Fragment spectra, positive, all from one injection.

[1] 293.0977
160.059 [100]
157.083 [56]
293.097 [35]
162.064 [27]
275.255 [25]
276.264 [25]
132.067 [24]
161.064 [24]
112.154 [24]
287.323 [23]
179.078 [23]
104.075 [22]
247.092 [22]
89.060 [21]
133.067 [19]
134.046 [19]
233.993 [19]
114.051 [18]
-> Tentative composition C10H17N2O8+. Observed at 1.0 min.

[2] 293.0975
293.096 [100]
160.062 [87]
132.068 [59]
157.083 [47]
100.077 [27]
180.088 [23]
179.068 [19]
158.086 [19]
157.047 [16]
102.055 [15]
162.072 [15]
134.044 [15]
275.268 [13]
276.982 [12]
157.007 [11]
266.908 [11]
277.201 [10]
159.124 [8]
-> Likely EDTA, O=C(O)CN(CCN(CC(=O)O)CC(=O)O)CC(=O)O (C10H16N2O8, [M+H]+). Class: Carboxylic acids and derivatives. Observed at 0.8 min.
Chance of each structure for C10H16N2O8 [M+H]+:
EDTA, O=C(O)CN(CCN(CC(=O)O)CC(=O)O)CC(=O)O: 0.84
none of these: 0.16
Assigned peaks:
100.077 C5H10NO+ (C5H7NO7 lost)
102.055 C4H8NO2+ (C6H9NO6 lost)
134.044 C4H8NO4+ from *N(CC(=O)O)CC(=O)O
179.068 C5H11N2O5+ (C5H6O3 lost)
180.088 C6H14NO5+ (C4H3NO3 lost)
293.096 C10H17N2O8+ precursor

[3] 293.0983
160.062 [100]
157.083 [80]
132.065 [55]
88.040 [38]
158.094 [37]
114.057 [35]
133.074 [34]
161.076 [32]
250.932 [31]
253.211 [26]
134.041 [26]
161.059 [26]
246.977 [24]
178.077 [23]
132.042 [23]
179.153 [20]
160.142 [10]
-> By mass alone: 132.065 C5H10NO3+, 88.040 C3H6NO2+. No confident formula. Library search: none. Observed at 0.8 min.

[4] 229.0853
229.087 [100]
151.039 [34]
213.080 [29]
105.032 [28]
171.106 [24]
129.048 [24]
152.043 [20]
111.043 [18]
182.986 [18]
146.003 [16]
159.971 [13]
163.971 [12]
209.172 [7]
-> Ion C14H13O3+, likely [M+H]+ of C14H12O3; structure open. Observed at 1.1 min.

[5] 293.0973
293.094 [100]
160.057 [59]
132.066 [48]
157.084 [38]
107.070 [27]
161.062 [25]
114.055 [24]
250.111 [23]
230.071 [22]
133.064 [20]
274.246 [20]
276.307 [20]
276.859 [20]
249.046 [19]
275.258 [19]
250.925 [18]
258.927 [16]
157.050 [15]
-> By mass alone: 114.055 C5H8NO2+, 107.070 C4H11O3+. No confident formula. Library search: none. Observed at 0.8 min.

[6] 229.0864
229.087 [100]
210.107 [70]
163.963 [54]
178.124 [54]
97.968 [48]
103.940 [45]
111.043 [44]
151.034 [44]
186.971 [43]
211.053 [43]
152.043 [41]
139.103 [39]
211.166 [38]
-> Composition C14H13O3+; not identified further. A better scan would help confirm this. Some main peaks are unassigned, so the spectrum may be mixed. Observed at 1.0 min.

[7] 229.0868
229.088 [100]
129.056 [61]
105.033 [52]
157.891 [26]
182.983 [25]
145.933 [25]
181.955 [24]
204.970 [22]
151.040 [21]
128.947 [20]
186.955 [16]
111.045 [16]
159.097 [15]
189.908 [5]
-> Ion C14H13O3+, likely [M+H]+ of C14H12O3; structure open. Some main peaks are unassigned, so the spectrum may be mixed. Observed at 0.9 min.

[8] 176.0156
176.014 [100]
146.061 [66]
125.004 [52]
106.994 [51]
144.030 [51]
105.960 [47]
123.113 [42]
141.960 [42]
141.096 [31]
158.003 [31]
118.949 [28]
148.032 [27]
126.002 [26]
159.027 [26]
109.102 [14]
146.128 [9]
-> No confident formula. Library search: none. Observed at 1.1 min.

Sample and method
Source given for the study: Homo sapiens
Instrument: maXis
Material: personal beauty product
Method: UPLC-Q-TOF maXis positive mode
Title: Personal Beauty products used during T0 and T7-T9
MassIVE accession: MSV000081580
